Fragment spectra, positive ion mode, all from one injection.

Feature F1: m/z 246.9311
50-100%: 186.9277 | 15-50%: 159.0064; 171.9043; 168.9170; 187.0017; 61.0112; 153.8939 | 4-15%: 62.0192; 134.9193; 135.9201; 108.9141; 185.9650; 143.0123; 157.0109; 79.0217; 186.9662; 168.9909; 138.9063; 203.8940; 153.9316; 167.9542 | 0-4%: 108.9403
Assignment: Likely inorganic or metal-containing ion. Estimated probability 0.80. tR 44 s.

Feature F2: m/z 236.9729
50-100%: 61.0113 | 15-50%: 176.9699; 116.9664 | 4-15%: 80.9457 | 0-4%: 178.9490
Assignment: Likely inorganic or metal-containing ion. Estimated probability 0.80. tR 40 s.

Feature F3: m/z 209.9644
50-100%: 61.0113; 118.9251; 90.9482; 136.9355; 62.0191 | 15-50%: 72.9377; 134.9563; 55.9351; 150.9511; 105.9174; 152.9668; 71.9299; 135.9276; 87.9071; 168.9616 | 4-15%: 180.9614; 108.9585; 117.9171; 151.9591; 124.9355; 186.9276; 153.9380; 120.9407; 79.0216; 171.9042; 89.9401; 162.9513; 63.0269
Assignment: Likely inorganic or metal-containing ion. Estimated probability 0.80. tR 41 s.

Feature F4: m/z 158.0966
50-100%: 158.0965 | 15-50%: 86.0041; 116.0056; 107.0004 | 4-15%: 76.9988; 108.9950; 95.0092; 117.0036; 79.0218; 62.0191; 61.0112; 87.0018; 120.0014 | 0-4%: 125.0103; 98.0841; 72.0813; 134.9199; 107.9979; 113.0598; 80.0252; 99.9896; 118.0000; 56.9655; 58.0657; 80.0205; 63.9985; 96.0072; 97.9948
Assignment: No confident formula. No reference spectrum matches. tR 39 s.

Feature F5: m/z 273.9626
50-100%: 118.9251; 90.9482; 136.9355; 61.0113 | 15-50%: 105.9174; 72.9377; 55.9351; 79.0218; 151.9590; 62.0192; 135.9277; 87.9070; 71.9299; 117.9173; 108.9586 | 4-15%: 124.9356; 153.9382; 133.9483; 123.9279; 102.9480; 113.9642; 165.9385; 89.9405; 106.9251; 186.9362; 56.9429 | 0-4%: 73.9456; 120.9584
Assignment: Likely inorganic or metal-containing ion. Estimated probability 0.80. tR 45 s.

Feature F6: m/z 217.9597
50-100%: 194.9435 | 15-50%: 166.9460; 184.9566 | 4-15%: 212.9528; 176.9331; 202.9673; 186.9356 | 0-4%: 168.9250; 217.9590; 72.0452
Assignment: Likely inorganic or metal-containing ion. Estimated probability 0.80. tR 37 s.

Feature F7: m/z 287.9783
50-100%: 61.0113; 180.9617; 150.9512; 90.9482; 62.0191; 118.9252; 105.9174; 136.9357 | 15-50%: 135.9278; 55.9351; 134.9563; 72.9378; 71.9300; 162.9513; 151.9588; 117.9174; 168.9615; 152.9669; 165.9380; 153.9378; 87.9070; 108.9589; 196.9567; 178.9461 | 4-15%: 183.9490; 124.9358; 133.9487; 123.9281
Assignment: Likely inorganic or metal-containing ion. Estimated probability 0.80. tR 41 s.

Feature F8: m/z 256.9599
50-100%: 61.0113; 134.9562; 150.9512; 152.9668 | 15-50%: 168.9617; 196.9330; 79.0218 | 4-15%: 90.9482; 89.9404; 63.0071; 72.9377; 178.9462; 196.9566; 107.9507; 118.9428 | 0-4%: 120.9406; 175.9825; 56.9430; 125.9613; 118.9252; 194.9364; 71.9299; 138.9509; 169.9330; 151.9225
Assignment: Likely inorganic or metal-containing ion. Estimated probability 0.80. tR 40 s.

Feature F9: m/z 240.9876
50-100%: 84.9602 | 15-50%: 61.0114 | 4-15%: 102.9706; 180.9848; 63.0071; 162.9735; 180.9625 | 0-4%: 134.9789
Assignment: Likely inorganic or metal-containing ion. This scan alone may not settle the call. Estimated probability 0.78. tR 45 s.

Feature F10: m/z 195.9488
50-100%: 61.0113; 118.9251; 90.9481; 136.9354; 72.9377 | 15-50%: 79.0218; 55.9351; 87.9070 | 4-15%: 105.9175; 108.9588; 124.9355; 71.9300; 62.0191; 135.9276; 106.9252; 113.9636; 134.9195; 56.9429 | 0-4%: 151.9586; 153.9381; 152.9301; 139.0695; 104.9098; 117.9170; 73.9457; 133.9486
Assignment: Likely inorganic or metal-containing ion. Estimated probability 0.80. tR 41 s.

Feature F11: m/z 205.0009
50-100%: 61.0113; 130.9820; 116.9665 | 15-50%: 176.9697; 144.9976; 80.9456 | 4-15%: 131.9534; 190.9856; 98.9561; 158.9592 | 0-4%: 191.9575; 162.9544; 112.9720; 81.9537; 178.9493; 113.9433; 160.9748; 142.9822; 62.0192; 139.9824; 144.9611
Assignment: Likely inorganic or metal-containing ion. Estimated probability 0.80. tR 44 s.

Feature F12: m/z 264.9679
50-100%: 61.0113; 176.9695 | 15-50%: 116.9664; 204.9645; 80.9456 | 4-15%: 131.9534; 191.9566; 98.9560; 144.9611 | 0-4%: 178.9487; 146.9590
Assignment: Likely inorganic or metal-containing ion. Estimated probability 0.80. tR 45 s.

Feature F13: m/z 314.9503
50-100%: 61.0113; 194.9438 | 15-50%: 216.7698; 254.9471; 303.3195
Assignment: Likely inorganic or metal-containing ion. This scan alone may not settle the call. Estimated probability 0.78. tR 44 s.

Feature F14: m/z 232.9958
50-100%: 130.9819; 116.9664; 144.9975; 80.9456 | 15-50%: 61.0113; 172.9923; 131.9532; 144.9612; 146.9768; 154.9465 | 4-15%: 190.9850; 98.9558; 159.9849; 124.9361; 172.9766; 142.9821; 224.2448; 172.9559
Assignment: Likely inorganic or metal-containing ion. Estimated probability 0.80. tR 45 s.

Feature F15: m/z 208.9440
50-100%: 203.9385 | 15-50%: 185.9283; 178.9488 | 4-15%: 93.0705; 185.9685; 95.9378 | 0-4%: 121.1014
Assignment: Likely inorganic or metal-containing ion. Estimated probability 0.80. tR 36 s.

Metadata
Acquired on: Q Exactive HF
Preparation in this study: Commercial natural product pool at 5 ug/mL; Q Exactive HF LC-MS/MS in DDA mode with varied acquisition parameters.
Sample: method: DDA, NCE 50; material: commercial natural products pool; dose: 5 ug/mL
Study: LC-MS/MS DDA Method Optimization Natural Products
Keywords: Natural compounds, Parameters, DDA
MassIVE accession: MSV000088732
